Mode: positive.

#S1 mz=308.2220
**very strong (over 60%)** 308.2216 [C18H30NO3+ precursor]
**strong (25 to 60%)** 290.2111 [C18H28NO2+ (loss of H2O)]
**medium (5 to 25%)** 291.2158
**weak (up to 5%)** 262.2167, 290.1790
What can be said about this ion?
The ion is C18H30NO3+. This scan alone may not settle the call. (p = 0.97). Retention 3.9 min.
Chance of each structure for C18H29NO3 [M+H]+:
  O=C(O)CC1(CN2CC3(CCCCC3)CC2=O)CCCCC1: 0.14
  other: 0.86

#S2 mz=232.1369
**very strong (over 60%)** 128.1434 [C8H18N+], 215.1101 [C11H19O2S+ (loss of NH3)]
**strong (25 to 60%)** 67.0546 [C5H7+], 69.0702 [C5H9+], 87.0264 [C4H7S+], 109.1013 [C8H13+], 186.1310 [C10H20NS+ (loss of CH2O2)], 232.1370 [C11H22NO2S+ precursor]
**medium (5 to 25%)** 58.9955 [C2H3S+], 86.9901 [C3H3OS+]
Best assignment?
[M+H]+ of C11H21NO2S, probably 2-heptyl-1,3-thiazolidine-4-carboxylic acid, CCCCCCCC1NC(C(=O)O)CS1. (p = 0.71). Retention 3.9 min.
Chance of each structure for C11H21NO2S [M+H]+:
  2-heptyl-1,3-thiazolidine-4-carboxylic acid, CCCCCCCC1NC(C(=O)O)CS1: 0.71
  2-heptan-3-yl-1,3-thiazolidine-4-carboxylic acid, CCCCC(CC)C1NC(C(=O)O)CS1: 0.03
  other: 0.26

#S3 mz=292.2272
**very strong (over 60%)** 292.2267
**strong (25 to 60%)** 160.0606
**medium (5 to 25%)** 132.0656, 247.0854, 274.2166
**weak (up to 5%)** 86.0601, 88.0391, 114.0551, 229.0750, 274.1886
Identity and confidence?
Tentative composition C18H30NO2+. Retention 4.0 min.

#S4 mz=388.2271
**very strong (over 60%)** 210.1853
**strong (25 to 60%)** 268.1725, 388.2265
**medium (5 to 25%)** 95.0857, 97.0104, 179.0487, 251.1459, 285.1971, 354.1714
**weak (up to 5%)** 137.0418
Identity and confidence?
Formula candidates: C18H34N3O4S+, score 0.41. Low-mass fragments fit 95.0857 C7H11+. Retention 4.0 min.

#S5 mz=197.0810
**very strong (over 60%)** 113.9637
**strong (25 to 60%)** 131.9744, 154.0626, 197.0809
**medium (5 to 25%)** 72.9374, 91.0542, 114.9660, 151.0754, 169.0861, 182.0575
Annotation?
C10H13O4+; most likely C10H12O4 as [M+H]+. No structure assigned. Some main peaks are unassigned, so the spectrum may be mixed. Retention 4.0 min.

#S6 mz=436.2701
**very strong (over 60%)** 436.2694 [C24H38NO6+ precursor]
**strong (25 to 60%)** 290.2111 [C18H28NO2+]
**medium (5 to 25%)** 418.2582 [C24H36NO5+ (loss of H2O)]
**weak (up to 5%)** 291.2133, 308.2194
Which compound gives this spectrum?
C24H38NO6+; most likely C24H37NO6 as [M+H]+. No structure assigned. (p = 0.76). Retention 4.0 min.

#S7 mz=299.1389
**very strong (over 60%)** 299.1388 [C17H19N2O3+ precursor]
**strong (25 to 60%)** 271.1438 [C16H19N2O2+ (loss of CO)]
**weak (up to 5%)** 162.8218, 211.1231 [C14H15N2+ (loss of C3H4O3)], 212.1301 [C14H16N2+•], 225.1021 [C14H13N2O+ (loss of C3H6O2)], 240.1237, 254.1174 [C16H16NO2+ (loss of CH3NO)], 256.1219, 284.1154
Identity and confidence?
C17H19N2O3+; most likely C17H18N2O3 as [M+H]+. No structure assigned. This scan alone may not settle the call. (p = 0.72). Retention 4.0 min.

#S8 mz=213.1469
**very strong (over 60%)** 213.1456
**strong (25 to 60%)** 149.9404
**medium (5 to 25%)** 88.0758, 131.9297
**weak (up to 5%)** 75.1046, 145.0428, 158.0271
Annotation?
Likely inorganic or metal-containing ion. This scan alone may not settle the call. (p = 0.78). Retention 4.0 min.

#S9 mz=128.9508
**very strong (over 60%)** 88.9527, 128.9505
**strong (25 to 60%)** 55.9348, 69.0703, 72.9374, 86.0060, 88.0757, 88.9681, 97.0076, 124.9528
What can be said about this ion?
Likely inorganic or metal-containing ion. This scan alone may not settle the call. (p = 0.78). Retention 4.1 min.

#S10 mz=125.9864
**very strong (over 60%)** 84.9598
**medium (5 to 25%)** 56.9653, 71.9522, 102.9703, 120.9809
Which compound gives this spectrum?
Likely calcium adduct ion: CaC3H4NO2+. (p = 0.65). Retention 4.1 min.

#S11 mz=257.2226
**very strong (over 60%)** 240.1962 [C14H26NO2+ (loss of NH3)]
**strong (25 to 60%)** 140.0683
**medium (5 to 25%)** 95.0860 [C7H11+], 105.0703 [C8H9+], 147.1177 [C11H15+], 194.1902 [C13H24N+ (loss of CH5NO2)], 241.1991, 257.2253 [C14H29N2O2+ precursor]
**weak (up to 5%)** 87.9629, 106.0793
Annotation?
Tentative composition C14H29N2O2+. (p = 0.78). Retention 4.1 min.

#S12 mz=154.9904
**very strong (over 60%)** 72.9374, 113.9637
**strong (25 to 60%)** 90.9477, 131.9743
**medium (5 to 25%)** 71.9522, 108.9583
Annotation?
Likely inorganic or metal-containing ion. (p = 0.80). Retention 4.1 min.

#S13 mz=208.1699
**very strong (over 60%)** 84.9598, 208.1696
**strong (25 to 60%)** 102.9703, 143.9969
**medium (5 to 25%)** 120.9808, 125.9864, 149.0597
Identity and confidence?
Tentative composition C13H22NO+. This scan alone may not settle the call. Some main peaks are unassigned, so the spectrum may be mixed. Retention 4.1 min.

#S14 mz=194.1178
**very strong (over 60%)** 135.0440 [C8H7O2+ (loss of C3H9N)], 194.1175 [C11H16NO2+ precursor]
**medium (5 to 25%)** 58.0656 [C3H8N+], 71.9521, 112.9783, 130.9887
**weak (up to 5%)** 107.0486 [C7H7O+ (loss of C4H9NO)], 111.9684, 129.9788, 136.0472
What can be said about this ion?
C11H16NO2+; most likely C11H16NO2 as [M]+. No structure assigned. (p = 0.81). Retention 4.2 min.
Chance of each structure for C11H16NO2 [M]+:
  (4-carboxyphenyl)methyl-trimethylazanium, C[N+](C)(C)Cc1ccc(C(=O)O)cc1: 0.48
  (3-carboxyphenyl)methyl-trimethylazanium, C[N+](C)(C)Cc1cccc(C(=O)O)c1: 0.03
  other: 0.49

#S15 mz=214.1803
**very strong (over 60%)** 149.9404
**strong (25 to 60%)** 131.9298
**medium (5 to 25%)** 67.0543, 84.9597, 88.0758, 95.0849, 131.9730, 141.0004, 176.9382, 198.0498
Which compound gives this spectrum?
Tentative composition C12H24NO2+. This spectrum alone may not be enough to confirm it. Some main peaks are unassigned, so the spectrum may be mixed. Retention 4.2 min.

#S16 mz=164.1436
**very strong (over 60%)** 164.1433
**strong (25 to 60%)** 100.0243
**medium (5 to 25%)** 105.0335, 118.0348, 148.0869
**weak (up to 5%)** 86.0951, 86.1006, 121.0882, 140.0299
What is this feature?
Tentative composition C11H18N+. This ion alone may not settle the call. Retention 4.2 min.

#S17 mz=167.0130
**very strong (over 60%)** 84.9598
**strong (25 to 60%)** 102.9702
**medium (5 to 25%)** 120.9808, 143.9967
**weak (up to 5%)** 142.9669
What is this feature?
Likely inorganic or metal-containing ion. (p = 0.80). Retention 4.3 min.

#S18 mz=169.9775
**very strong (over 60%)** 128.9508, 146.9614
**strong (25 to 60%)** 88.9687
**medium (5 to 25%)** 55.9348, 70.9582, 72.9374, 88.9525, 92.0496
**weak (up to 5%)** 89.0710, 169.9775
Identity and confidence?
Likely inorganic or metal-containing ion. (p = 0.80). Retention 4.3 min.

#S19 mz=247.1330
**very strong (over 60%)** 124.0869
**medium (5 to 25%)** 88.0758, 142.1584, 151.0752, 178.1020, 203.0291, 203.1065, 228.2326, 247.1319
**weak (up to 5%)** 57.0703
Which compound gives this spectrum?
The ion is C15H19O3+. Retention 4.3 min.

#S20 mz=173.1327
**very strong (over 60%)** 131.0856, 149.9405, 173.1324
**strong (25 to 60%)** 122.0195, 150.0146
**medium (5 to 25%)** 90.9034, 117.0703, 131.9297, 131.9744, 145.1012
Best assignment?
The ion is C13H17+. Retention 4.3 min.

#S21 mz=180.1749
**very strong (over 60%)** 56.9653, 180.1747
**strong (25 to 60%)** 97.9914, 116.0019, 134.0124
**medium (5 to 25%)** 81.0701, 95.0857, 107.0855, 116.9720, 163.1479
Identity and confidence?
The ion is C12H22N+. Possibly formed in the source. Some main peaks are unassigned, so the spectrum may be mixed. Retention 4.3 min.

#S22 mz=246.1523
**very strong (over 60%)** 142.1590 [C9H20N+], 229.1257 [C12H21O2S+ (loss of NH3)], 246.1521 [C12H24NO2S+ precursor]
**strong (25 to 60%)** 67.0546 [C5H7+], 69.0702 [C5H9+], 81.0700 [C6H9+], 87.0263 [C4H7S+], 200.1466 [C11H22NS+ (loss of CH2O2)]
**medium (5 to 25%)** 83.0857 [C6H11+], 101.0420 [C5H9S+]
Which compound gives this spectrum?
[M+H]+ of C12H23NO2S, probably 2-octyl-1,3-thiazolidine-4-carboxylic acid, CCCCCCCCC1NC(C(=O)O)CS1. (p = 0.70). Retention 4.3 min.
Chance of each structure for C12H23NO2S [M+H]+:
  2-octyl-1,3-thiazolidine-4-carboxylic acid, CCCCCCCCC1NC(C(=O)O)CS1: 0.70
  other: 0.30

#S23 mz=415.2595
**very strong (over 60%)** 174.1489 [C9H20NO2+]
**strong (25 to 60%)** 156.1382 [C9H18NO+]
**medium (5 to 25%)** 76.0395 [C2H6NO2+], 91.0542 [C7H7+], 98.0967 [C6H12N+], 158.0812 [C7H12NO3+], 175.1495, 282.1485 [C18H20NO2+], 415.2562 [C24H35N2O4+ precursor]
**weak (up to 5%)** 81.0701 [C6H9+]
Best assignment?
Tentative composition C24H35N2O4+. This scan alone may not settle the call. (p = 0.69). Retention 4.4 min.

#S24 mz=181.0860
**very strong (over 60%)** 181.0859 [C10H13O3+ precursor]
**strong (25 to 60%)** 163.0753 [C10H11O2+ (loss of H2O)]
**medium (5 to 25%)** 56.9652, 71.0494 [C4H7O+], 116.0020, 116.9719, 135.0803 [C9H11O+ (loss of CH2O2)], 139.0388 [C7H7O3+ (loss of C3H6)], 140.0680, 153.0547 [C8H9O3+ (loss of C2H4)]
Best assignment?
C10H13O3+; most likely C10H12O3 as [M+H]+. No structure assigned. (p = 0.77). Retention 4.4 min.
Chance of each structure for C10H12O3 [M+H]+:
  1-(2,4-Dihydroxyphenyl)-1-butanone, CCCC(=O)c1ccc(O)cc1O: 0.07
  4-hydroxy-6-[(E)-pent-1-enyl]pyran-2-one, CCCC=Cc1cc(O)cc(=O)o1: 0.05
  other: 0.88

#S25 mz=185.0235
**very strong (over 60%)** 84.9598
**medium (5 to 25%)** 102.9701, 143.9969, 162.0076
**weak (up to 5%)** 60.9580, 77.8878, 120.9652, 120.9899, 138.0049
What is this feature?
Likely calcium adduct ion: CaC5H9N2O3+. (p = 0.93). Retention 4.4 min.

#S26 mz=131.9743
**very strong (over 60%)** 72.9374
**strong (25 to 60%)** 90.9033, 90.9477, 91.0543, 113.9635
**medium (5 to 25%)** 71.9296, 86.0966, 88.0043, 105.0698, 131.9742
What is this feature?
Likely inorganic or metal-containing ion. (p = 0.80). Retention 4.5 min.

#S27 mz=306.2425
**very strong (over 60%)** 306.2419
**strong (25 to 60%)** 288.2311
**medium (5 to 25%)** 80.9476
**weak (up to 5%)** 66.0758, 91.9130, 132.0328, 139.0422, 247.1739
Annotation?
Tentative composition C19H32NO2+. Retention 4.5 min.

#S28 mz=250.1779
**very strong (over 60%)** 117.0548, 250.1773 [C13H25NNaO2+ precursor]
**medium (5 to 25%)** 57.0340 [C3H5O+], 135.0802 [C9H11O+], 209.1172
**weak (up to 5%)** 116.9549, 127.8291, 163.8893, 171.1300, 212.1094
Best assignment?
Tentative composition C13H25NNaO2+. This ion alone may not settle the call. (p = 0.72). Retention 4.5 min.

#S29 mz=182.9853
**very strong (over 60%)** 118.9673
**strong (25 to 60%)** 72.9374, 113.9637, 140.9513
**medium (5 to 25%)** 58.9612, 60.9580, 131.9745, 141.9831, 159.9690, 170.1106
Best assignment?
Likely inorganic or metal-containing ion. (p = 0.80). Retention 4.6 min.

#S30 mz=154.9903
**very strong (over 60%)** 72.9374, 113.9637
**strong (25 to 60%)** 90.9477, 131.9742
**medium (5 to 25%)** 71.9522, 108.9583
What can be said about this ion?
Likely inorganic or metal-containing ion. (p = 0.80). Retention 4.6 min.

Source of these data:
Organism: Homo sapiens
MS platform: Q Exactive
Run details: sampling clock time: 11:15; method: C18 positive mode Q Exactive; time: Visit2; material: blood plasma; clinical group: sleep deprivation; extract: methanol-water (4:1)
Data set: ONR Primary - Human-Plasma
Keywords: GNPS, metabolomics, sleep, humans
